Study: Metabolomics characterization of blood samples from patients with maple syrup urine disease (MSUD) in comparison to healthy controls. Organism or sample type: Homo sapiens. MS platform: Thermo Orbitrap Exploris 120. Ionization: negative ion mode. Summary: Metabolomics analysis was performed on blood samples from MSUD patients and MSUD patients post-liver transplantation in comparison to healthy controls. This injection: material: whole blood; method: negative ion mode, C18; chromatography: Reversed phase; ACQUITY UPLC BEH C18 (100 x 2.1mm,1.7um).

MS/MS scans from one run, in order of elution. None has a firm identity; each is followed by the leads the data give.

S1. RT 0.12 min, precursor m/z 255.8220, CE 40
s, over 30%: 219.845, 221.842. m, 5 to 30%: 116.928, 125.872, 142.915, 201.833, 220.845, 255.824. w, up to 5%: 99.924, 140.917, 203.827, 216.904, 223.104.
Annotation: Likely inorganic or metal-containing ion. (p = 0.80)

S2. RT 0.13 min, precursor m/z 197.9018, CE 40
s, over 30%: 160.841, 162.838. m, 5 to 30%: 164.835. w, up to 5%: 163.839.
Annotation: Likely inorganic or metal-containing ion. (p = 0.80) The spectrum may be mixed.

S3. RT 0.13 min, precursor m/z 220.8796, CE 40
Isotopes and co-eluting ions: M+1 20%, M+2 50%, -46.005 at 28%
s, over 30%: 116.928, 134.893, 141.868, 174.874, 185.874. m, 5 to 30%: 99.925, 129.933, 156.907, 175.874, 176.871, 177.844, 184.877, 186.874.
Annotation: Likely inorganic or metal-containing ion. (p = 0.80)

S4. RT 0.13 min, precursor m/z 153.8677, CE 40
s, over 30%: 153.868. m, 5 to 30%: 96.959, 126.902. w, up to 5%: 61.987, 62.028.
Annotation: Likely inorganic or metal-containing ion. (p = 0.80)

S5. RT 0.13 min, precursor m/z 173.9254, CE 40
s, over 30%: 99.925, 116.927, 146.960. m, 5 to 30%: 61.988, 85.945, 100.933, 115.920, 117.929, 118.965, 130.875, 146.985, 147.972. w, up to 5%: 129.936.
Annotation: Likely inorganic or metal-containing ion. (p = 0.80)

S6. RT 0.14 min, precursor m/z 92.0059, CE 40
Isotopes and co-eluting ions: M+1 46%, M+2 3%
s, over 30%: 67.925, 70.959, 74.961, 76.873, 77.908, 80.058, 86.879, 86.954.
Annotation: Likely inorganic or metal-containing ion. (p = 0.65)

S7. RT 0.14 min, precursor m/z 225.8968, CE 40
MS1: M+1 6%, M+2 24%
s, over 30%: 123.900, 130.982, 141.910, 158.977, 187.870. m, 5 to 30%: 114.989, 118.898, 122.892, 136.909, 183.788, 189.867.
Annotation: Likely inorganic or metal-containing ion. (p = 0.80)

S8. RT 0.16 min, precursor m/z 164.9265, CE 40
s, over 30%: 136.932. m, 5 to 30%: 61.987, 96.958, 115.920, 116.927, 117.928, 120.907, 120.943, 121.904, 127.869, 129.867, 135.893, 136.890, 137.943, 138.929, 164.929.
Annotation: Likely inorganic or metal-containing ion. (p = 0.80) The spectrum may be mixed.
